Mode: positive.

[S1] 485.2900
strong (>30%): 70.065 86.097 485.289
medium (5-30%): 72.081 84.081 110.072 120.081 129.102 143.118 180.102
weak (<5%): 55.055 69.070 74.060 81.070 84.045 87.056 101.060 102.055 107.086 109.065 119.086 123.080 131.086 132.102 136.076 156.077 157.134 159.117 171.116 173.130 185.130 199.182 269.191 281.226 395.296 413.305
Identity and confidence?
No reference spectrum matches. No formula scored well. Small ions: 159.117 C12H15+, 156.077 C6H10N3O2+, 143.118 C7H15N2O+, 120.081 C8H10N+, 86.097 C5H12N+, 84.081 C5H10N+, 84.045 C4H6NO+, 72.081 C4H10N+, 70.065 C4H8N+. RT = 2.9 min

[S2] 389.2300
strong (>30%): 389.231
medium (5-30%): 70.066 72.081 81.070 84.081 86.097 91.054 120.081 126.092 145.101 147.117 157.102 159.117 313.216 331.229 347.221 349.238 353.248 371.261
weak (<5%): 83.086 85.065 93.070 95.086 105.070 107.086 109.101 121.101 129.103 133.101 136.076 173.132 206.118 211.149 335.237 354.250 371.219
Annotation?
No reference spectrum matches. No formula scored well. Precursor loses H2O to 371.219, C2H2O to 347.221. Small ions: 173.132 C13H17+, 159.117 C12H15+, 157.102 C12H13+, 147.117 C11H15+, 145.101 C11H13+, 133.101 C10H13+, 129.103 C6H13N2O+, 121.101 C9H13+, 120.081 C8H10N+, 109.101 C8H13+, 107.086 C8H11+, 105.070 C8H9+, 95.086 C7H11+, 93.070 C7H9+, 91.054 C7H7+, 86.097 C5H12N+, 85.065 C5H9O+, 84.081 C5H10N+, 83.086 C6H11+, 81.070 C6H9+, 72.081 C4H10N+, 70.066 C4H8N+. RT = 2.9 min

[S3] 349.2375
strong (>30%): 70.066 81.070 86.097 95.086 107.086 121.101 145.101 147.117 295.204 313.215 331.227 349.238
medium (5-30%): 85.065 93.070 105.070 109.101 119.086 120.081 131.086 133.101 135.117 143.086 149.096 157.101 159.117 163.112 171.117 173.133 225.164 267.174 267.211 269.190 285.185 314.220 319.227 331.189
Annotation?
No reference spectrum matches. No formula scored well. Precursor loses H2O to 331.227, CH2O to 319.227, 2 H2O to 313.215. Small ions: 173.133 C13H17+, 171.117 C13H15+, 163.112 C11H15O+, 159.117 C12H15+, 157.101 C12H13+, 147.117 C11H15+, 145.101 C11H13+, 143.086 C11H11+, 135.117 C10H15+, 133.101 C10H13+, 131.086 C10H11+, 121.101 C9H13+, 120.081 C8H10N+, 119.086 C9H11+, 109.101 C8H13+, 107.086 C8H11+, 105.070 C8H9+, 95.086 C7H11+, 93.070 C7H9+, 86.097 C5H12N+, 85.065 C5H9O+, 81.070 C6H9+, 70.066 C4H8N+. RT = 2.9 min

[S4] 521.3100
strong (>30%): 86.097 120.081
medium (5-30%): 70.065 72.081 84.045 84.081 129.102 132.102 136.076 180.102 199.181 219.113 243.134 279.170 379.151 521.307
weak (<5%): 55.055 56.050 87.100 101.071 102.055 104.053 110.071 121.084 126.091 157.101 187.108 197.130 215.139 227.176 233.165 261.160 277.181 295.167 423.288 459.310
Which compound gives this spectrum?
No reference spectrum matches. No formula scored well. Small ions: 120.081 C8H10N+, 86.097 C5H12N+, 84.081 C5H10N+, 84.045 C4H6NO+, 72.081 C4H10N+, 70.065 C4H8N+. RT = 2.9 min

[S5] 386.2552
strong (>30%): 70.066 72.081 86.097 107.049 [C7H7O+] 126.091 147.081 [C10H11O+] 220.133 229.159 237.160 275.164 [C17H23O3+] 315.196 [C20H27O3+ loss of H9NO3]
medium (5-30%): 55.055 [C4H7+] 69.070 [C5H9+] 81.070 [C6H9+] 83.086 [C6H11+] 95.086 [C7H11+] 107.086 [C8H11+] 109.065 [C7H9O+] 109.101 [C8H13+] 119.086 [C9H11+] 121.065 [C8H9O+] 133.065 [C9H9O+] 133.101 [C10H13+] 145.101 [C11H13+] 149.060 [C9H9O2+] 180.102 [C10H14NO2+] 221.136 238.162 241.195 [C18H25+] 269.190 [C19H25O+] 276.166 287.200 [C19H27O2+ loss of CH9NO4] 333.207 [C20H29O4+ loss of 2 H2O + NH3] 340.176 349.216 367.226
Which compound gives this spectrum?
Tentative composition C20H36NO6+. A better scan would help confirm this. (p = 0.88). RT = 2.9 min

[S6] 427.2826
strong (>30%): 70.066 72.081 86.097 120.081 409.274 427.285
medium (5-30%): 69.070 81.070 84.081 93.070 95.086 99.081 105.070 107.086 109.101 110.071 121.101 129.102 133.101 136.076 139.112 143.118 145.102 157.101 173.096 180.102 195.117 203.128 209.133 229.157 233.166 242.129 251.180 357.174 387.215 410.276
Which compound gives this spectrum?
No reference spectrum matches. Formula candidates: C22H39N2O6+ (86% of fragment height). Precursor loses H2O to 409.274. Small ions: 157.101 C12H13+, 145.102 C11H13+, 139.112 C9H15O+, 133.101 C10H13+, 121.101 C9H13+, 120.081 C8H10N+, 109.101 C8H13+, 107.086 C8H11+, 105.070 C8H9+, 99.081 C6H11O+, 95.086 C7H11+, 93.070 C7H9+, 86.097 C5H12N+, 84.081 C5H10N+, 81.070 C6H9+, 72.081 C4H10N+, 70.066 C4H8N+, 69.070 C5H9+. RT = 2.9 min

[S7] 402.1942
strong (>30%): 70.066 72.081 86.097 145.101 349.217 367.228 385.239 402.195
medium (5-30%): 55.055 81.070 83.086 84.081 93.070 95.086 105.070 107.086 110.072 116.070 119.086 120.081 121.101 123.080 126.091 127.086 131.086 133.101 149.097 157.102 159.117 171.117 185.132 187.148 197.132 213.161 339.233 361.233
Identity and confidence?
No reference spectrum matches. Formula candidates: C22H29ClN3O2+ (90% of fragment height). Small ions: 171.117 C13H15+, 159.117 C12H15+, 157.102 C12H13+, 149.097 C10H13O+, 145.101 C11H13+, 133.101 C10H13+, 131.086 C10H11+, 121.101 C9H13+, 120.081 C8H10N+, 119.086 C9H11+, 116.070 C5H10NO2+, 107.086 C8H11+, 105.070 C8H9+, 95.086 C7H11+, 93.070 C7H9+, 86.097 C5H12N+, 84.081 C5H10N+, 83.086 C6H11+, 81.070 C6H9+, 72.081 C4H10N+, 70.066 C4H8N+, 55.055 C4H7+. RT = 3.0 min

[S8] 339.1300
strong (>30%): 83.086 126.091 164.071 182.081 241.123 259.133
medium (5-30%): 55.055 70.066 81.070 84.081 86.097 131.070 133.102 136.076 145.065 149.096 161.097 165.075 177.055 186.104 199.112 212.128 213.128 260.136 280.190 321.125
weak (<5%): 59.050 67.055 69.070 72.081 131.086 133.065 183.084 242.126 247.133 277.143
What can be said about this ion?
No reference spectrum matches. Formula candidates: C14H19N4O6+ (82% of fragment height). Small ions: 136.076 C8H10NO+, 133.102 C10H13+, 86.097 C5H12N+, 84.081 C5H10N+, 83.086 C6H11+, 81.070 C6H9+, 70.066 C4H8N+, 55.055 C4H7+. RT = 3.0 min

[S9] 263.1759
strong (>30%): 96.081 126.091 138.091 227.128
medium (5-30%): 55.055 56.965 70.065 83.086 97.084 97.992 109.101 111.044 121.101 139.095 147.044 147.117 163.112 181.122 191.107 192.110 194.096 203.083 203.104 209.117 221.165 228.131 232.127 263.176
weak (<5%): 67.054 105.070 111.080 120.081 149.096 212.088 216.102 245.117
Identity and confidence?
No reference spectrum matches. No formula scored well. Precursor loses C2H2O to 221.165. Small ions: 147.117 C11H15+, 121.101 C9H13+, 109.101 C8H13+, 96.081 C6H10N+, 83.086 C6H11+, 70.065 C4H8N+, 55.055 C4H7+. RT = 3.0 min

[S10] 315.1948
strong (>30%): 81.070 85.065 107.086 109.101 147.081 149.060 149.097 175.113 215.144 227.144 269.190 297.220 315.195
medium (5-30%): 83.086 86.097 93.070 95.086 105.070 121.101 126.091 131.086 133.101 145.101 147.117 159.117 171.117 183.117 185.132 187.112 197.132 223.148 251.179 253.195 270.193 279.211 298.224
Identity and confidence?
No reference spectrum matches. No formula scored well. Precursor loses CH2O2 to 269.190, CH2O2 + H2O to 251.179. Small ions: 171.117 C13H15+, 159.117 C12H15+, 149.097 C10H13O+, 147.117 C11H15+, 145.101 C11H13+, 133.101 C10H13+, 131.086 C10H11+, 121.101 C9H13+, 109.101 C8H13+, 107.086 C8H11+, 105.070 C8H9+, 95.086 C7H11+, 93.070 C7H9+, 86.097 C5H12N+, 83.086 C6H11+, 81.070 C6H9+. RT = 3.0 min

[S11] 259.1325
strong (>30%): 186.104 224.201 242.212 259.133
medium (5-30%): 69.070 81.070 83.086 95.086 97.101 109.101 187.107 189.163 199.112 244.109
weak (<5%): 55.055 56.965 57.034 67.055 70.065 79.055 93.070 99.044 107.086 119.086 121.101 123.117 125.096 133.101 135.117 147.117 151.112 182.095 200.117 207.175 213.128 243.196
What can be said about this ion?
C16H19O3+; most likely C16H18O3 as [M+H]+. No structure assigned. Much of the strong signal is not assigned to this ion. RT = 3.0 min

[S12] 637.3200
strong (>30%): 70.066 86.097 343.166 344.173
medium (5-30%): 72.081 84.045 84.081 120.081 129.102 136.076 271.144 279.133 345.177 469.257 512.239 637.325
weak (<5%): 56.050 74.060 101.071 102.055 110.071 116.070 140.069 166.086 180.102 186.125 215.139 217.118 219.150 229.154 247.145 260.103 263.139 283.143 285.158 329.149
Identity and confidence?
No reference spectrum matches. No formula scored well. Small ions: 120.081 C8H10N+, 86.097 C5H12N+, 84.081 C5H10N+, 84.045 C4H6NO+, 72.081 C4H10N+, 70.066 C4H8N+. RT = 3.0 min

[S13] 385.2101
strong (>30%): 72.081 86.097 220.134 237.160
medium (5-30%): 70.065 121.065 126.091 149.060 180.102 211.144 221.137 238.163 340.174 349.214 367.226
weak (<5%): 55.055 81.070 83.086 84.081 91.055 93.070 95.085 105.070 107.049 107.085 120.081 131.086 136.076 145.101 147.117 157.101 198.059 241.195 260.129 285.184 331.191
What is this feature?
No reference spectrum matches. No formula scored well. Small ions: 121.065 C8H9O+, 86.097 C5H12N+, 72.081 C4H10N+, 70.065 C4H8N+. RT = 3.0 min

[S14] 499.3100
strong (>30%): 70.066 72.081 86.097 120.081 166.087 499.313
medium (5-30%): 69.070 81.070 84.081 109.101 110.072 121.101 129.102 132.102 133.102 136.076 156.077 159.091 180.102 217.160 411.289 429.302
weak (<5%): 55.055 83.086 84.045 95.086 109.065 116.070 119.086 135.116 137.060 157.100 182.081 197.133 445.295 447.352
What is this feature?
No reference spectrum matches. No formula scored well. Small ions: 159.091 C10H11N2+, 135.116 C10H15+, 133.102 C10H13+, 132.102 C6H14NO2+, 121.101 C9H13+, 120.081 C8H10N+, 109.101 C8H13+, 95.086 C7H11+, 86.097 C5H12N+, 84.081 C5H10N+, 81.070 C6H9+, 72.081 C4H10N+, 70.066 C4H8N+, 69.070 C5H9+, 55.055 C4H7+. RT = 3.0 min

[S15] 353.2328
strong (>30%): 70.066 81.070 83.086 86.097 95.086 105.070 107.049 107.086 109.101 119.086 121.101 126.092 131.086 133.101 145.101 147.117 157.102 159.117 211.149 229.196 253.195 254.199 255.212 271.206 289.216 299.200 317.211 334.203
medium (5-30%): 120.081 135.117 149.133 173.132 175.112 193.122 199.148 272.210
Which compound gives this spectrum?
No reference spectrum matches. No formula scored well. Precursor loses 2 H2O to 317.211, CH2O2 + H2O to 289.216. Small ions: 173.132 C13H17+, 159.117 C12H15+, 149.133 C11H17+, 147.117 C11H15+, 145.101 C11H13+, 135.117 C10H15+, 133.101 C10H13+, 131.086 C10H11+, 121.101 C9H13+, 120.081 C8H10N+, 119.086 C9H11+, 109.101 C8H13+, 107.086 C8H11+, 105.070 C8H9+, 95.086 C7H11+, 86.097 C5H12N+, 83.086 C6H11+, 81.070 C6H9+, 70.066 C4H8N+. RT = 3.0 min

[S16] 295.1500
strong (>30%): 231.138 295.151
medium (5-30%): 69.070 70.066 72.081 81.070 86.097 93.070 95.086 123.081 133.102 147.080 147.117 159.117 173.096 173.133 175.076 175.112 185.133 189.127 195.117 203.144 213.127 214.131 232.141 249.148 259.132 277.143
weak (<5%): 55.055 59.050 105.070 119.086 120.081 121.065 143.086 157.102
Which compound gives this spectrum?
Tentative composition C11H23N2O7+. The call may need more than this one scan. RT = 3.0 min

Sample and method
Species: Rattus norvegicus
MS platform: Q Exactive
Study design: Fecal metabolomics of male Sprague Dawley rats fed a control diet or a prebiotic diet (galactooligosaccharides and polydextrose) over several weeks. Samples were collected at two research sites, alongside environmental and blank controls.
Sample metadata: material: feces
Study: ONR RatStudy
Accession: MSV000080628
